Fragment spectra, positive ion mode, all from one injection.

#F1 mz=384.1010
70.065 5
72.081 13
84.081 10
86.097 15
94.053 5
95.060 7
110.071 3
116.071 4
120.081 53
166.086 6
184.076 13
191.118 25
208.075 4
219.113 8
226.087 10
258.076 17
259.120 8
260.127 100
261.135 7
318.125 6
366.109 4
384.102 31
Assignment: Low-mass fragments fit 120.081 C8H10N+, 95.060 C5H7N2+, 86.097 C5H12N+, 84.081 C5H10N+, 72.081 C4H10N+, 70.065 C4H8N+. Possible markers: 120.081 (phenylalanine immonium). Formula: undetermined. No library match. RT 2.9 min.

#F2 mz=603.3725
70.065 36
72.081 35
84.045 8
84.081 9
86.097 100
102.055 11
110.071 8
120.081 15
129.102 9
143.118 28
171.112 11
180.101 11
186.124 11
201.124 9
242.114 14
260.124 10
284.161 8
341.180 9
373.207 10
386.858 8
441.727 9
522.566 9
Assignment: Low-mass fragments fit 143.118 C7H15N2O+, 129.102 C6H13N2O+, 120.081 C8H10N+, 110.071 C5H8N3+, 102.055 C4H8NO2+, 86.097 C5H12N+, 84.081 C5H10N+, 84.045 C4H6NO+, 72.081 C4H10N+, 70.065 C4H8N+. Possible markers: 120.081 (phenylalanine immonium), 86.097 (leucine or isoleucine immonium), 70.065 (proline immonium). Formula: undetermined. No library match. RT 2.9 min.

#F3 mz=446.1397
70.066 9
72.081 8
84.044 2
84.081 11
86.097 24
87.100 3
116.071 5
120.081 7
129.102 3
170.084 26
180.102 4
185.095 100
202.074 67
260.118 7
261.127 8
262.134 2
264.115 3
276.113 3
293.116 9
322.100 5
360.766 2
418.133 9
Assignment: Tentative formulas, best first: C23H26Cl2N3O2+ (score 0.86, explains 98%). If right, neutral C23H25Cl2N3O2, [M+H]+. Under C23H26Cl2N3O2+: fragment formulas: 322.100 C20H17ClNO+, 261.127 C19H17O+, 260.118 C17H14N3+, 202.074 C8H13ClN3O+, 180.102 C10H14NO2+, 120.081 C8H10N+, 116.071 C5H10NO2+, 86.097 C5H12N+, 84.081 C5H10N+, 72.081 C4H10N+, 70.066 C4H8N+. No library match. RT 2.9 min.

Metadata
Organism: Homo sapiens
Instrument: Q Exactive
Time: 14 days before diet
Clinical group: rheumatoid arthritis
Treatment: Rox diet
Material: feces
Dataset: Pilot Data - Human Rheumatoid arthritis
Keywords: blood serum, blood plasma, fecal, human, metabolomics
